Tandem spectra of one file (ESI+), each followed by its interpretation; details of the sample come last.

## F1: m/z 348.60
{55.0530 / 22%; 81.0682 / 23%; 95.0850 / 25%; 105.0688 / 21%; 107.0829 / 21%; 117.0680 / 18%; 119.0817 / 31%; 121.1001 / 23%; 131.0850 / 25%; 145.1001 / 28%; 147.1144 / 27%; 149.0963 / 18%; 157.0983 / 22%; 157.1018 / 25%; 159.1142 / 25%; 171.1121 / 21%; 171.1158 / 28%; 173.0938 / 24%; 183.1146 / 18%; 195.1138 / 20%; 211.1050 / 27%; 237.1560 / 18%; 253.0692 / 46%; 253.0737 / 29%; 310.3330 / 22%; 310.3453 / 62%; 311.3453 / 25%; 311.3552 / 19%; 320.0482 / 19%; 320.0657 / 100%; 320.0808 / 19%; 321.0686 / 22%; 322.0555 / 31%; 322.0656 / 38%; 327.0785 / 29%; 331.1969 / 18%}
Low-mass fragments fit 119.0817 C4H11N2O2+. tR 1609 s.

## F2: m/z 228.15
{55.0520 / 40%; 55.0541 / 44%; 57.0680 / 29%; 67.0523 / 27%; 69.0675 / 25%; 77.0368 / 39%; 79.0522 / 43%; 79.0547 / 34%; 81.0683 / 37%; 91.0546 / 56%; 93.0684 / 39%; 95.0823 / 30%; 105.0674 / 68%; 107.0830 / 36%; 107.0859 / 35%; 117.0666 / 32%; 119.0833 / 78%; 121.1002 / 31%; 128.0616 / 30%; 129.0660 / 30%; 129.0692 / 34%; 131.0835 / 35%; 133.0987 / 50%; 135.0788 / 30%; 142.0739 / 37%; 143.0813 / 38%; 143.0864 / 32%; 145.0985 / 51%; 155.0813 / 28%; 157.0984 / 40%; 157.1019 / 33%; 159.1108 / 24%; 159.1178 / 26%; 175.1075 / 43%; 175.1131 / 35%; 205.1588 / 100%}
Low-mass fragments fit 107.0859 C8H11+, 91.0546 C7H7+, 79.0547 C6H7+, 55.0541 C4H7+. Often a marker: 91.0546 (benzyl or tropylium); isomers are possible. tR 1610 s.

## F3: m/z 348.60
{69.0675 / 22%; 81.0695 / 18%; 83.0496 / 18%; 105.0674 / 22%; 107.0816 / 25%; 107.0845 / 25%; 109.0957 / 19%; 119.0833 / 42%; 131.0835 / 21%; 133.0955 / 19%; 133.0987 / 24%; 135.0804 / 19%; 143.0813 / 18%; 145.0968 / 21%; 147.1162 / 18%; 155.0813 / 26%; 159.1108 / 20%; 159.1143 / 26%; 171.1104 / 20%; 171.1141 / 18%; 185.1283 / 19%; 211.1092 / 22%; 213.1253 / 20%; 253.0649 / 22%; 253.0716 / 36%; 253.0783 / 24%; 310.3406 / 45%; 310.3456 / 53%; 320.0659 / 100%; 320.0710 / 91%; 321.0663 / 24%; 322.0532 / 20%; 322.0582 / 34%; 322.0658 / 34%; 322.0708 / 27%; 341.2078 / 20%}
Low-mass fragments fit 135.0804 C9H11O+, 107.0816 C3H11N2O2+, 83.0496 C5H7O+, 81.0695 C6H9+. tR 1610 s.

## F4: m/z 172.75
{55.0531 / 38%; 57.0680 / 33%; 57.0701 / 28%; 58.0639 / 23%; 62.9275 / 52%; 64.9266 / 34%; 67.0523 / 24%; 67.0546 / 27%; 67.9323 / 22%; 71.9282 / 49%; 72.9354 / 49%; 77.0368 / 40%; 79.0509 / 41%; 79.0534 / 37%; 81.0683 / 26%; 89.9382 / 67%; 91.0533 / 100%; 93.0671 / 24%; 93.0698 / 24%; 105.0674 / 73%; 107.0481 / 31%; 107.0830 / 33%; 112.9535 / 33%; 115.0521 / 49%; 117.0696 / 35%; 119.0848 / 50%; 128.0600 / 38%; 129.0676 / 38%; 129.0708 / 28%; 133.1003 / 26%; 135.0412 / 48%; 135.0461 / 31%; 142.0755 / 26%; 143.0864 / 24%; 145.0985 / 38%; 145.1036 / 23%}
Not annotated. tR 1610 s.

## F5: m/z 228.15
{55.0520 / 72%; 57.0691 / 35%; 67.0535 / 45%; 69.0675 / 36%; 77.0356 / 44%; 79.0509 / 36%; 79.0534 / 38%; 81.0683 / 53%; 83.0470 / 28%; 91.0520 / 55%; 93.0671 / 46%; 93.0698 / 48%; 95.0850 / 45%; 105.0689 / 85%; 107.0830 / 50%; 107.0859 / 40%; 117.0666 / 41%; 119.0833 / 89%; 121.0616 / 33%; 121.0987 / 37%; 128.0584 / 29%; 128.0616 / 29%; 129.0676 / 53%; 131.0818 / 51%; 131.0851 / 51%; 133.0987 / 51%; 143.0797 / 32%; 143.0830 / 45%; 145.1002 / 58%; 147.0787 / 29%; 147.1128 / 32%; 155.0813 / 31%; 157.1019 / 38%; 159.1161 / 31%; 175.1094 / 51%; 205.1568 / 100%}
Low-mass fragments fit 107.0859 C8H11+, 93.0698 C7H9+. tR 1610 s.

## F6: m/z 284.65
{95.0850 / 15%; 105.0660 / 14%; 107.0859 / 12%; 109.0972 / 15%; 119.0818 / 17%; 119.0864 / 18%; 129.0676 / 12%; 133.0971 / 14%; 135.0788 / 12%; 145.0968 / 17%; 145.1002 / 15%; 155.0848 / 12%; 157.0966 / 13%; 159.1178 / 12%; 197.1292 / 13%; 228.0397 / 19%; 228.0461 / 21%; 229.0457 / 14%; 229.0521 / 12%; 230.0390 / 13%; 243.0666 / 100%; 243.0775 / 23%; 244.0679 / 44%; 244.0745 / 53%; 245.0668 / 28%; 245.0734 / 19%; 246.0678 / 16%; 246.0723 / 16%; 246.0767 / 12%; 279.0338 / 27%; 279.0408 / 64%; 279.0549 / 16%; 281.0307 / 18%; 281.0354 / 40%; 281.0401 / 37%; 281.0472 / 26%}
Not annotated. tR 1610 s.

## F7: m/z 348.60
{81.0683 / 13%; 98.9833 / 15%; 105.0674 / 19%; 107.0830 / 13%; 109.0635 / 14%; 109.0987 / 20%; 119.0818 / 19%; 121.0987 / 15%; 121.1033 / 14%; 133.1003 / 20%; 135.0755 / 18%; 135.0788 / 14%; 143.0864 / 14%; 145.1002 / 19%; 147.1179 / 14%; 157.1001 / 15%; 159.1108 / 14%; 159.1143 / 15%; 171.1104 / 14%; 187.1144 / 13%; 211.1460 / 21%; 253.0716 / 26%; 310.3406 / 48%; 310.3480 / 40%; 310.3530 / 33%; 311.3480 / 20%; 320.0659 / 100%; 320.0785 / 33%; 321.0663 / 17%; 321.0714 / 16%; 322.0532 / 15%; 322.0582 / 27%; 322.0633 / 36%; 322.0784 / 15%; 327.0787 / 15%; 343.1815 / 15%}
Low-mass fragments fit 119.0818 C4H11N2O2+. tR 1611 s.

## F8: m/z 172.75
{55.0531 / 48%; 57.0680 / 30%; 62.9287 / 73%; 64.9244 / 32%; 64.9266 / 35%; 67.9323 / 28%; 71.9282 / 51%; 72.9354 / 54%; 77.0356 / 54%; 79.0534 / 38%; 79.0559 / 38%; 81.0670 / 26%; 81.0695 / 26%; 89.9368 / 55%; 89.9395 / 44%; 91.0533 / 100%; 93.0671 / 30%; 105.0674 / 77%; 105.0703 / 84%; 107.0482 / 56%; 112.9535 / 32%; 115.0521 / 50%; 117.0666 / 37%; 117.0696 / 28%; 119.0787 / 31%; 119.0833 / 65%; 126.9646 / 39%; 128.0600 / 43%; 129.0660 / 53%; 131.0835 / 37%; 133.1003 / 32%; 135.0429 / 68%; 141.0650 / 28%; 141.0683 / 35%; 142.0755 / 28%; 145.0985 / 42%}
No confident match or formula. tR 1611 s.

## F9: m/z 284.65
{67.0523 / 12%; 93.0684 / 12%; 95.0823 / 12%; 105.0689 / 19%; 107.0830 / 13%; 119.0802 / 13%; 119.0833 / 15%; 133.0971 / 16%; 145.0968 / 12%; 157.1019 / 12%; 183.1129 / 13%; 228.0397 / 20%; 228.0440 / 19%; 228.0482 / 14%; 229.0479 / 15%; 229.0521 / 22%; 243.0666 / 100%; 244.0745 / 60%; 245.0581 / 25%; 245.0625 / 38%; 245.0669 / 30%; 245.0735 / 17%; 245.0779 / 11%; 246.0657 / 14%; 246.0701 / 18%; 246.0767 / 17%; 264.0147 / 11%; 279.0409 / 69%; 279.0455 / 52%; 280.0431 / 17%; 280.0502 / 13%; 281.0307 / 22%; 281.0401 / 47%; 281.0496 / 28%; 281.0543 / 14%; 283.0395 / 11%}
Unassigned. tR 1611 s.

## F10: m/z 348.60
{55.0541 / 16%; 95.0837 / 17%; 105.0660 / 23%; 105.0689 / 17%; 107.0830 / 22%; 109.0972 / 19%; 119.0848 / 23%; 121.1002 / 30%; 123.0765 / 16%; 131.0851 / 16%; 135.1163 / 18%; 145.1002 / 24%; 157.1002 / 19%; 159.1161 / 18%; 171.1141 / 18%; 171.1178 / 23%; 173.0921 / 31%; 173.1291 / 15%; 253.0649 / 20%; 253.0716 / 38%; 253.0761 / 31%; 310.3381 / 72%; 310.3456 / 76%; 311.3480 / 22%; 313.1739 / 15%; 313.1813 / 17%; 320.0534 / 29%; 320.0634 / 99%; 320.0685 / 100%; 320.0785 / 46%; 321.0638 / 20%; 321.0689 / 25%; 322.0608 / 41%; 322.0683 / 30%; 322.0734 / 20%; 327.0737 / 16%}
Low-mass fragments fit 105.0660 C3H9N2O2+, 55.0541 C4H7+. tR 1611 s.

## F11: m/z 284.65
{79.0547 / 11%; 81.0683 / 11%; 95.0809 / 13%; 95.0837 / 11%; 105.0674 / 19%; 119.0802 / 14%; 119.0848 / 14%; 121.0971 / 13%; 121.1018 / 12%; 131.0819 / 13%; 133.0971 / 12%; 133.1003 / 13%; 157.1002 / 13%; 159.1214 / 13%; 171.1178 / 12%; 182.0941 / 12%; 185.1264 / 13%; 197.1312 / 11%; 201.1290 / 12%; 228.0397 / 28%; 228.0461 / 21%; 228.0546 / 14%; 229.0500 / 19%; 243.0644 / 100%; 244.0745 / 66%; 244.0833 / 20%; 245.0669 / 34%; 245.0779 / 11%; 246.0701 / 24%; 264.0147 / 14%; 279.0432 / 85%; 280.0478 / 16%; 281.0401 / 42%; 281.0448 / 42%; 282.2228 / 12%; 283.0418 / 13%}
Low-mass fragments fit 79.0547 C6H7+. tR 1612 s.

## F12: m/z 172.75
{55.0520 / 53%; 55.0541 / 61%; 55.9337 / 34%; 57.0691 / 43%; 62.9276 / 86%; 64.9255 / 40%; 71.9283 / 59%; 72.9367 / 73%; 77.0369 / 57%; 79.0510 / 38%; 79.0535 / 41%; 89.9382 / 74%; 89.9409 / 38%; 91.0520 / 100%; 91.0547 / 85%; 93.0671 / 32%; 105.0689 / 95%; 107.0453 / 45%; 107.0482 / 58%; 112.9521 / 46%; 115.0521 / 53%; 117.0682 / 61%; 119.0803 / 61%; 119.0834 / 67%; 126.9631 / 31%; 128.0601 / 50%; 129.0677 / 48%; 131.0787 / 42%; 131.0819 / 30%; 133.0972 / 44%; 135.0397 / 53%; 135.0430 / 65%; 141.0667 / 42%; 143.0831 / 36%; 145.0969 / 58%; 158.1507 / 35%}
No annotation. tR 1612 s.

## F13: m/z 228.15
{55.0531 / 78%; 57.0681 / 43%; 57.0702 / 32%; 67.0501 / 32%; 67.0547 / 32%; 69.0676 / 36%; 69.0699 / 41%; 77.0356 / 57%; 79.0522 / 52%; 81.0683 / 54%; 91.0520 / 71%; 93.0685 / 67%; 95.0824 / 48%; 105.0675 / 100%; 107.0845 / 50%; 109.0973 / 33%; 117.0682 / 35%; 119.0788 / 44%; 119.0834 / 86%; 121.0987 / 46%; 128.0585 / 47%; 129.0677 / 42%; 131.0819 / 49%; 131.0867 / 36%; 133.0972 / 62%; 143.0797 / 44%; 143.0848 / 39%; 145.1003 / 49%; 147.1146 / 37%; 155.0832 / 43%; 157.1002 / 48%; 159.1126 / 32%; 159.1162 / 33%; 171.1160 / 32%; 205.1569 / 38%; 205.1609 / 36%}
Low-mass fragments fit 69.0699 C5H9+, 67.0547 C5H7+, 57.0702 C4H9+. tR 1612 s.

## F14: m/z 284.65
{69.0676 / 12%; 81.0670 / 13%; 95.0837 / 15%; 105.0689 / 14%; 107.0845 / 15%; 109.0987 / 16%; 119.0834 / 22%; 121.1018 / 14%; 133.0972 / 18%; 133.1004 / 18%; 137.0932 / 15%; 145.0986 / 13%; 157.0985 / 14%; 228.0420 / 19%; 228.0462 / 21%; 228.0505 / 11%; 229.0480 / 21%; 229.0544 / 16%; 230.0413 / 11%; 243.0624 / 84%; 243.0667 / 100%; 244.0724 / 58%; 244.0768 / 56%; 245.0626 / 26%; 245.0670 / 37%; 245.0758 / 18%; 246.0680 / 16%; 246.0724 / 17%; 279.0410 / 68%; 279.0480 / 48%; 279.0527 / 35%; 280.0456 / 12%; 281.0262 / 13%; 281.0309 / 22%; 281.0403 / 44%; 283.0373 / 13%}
Unassigned. tR 1613 s.

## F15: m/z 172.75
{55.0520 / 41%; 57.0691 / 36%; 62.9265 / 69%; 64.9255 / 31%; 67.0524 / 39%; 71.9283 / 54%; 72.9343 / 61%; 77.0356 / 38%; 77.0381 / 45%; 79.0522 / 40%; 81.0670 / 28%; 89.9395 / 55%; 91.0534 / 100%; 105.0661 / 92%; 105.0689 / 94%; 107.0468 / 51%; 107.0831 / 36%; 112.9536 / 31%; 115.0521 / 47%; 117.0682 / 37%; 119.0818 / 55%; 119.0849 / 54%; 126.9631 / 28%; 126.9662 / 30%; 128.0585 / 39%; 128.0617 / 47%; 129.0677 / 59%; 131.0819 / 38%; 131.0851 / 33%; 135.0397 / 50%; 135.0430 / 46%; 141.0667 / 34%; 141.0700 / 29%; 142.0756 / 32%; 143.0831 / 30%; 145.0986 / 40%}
Unassigned. tR 1613 s.

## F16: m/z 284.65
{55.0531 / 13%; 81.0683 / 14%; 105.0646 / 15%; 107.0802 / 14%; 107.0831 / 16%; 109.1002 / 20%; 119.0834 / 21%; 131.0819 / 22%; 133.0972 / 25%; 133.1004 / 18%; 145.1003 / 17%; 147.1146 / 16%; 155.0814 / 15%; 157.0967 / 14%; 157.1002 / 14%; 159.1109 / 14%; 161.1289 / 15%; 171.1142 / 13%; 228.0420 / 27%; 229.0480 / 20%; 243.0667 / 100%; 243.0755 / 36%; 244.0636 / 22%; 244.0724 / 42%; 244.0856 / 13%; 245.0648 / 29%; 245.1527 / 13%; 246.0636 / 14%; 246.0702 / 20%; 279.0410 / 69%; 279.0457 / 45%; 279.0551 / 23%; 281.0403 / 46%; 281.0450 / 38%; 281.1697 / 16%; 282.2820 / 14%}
Unknown. tR 1613 s.

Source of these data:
Organism listed for the study: Water
Material: drinking water passive sampler extract
Method: in-house method, reversed-phase LC-HRMS
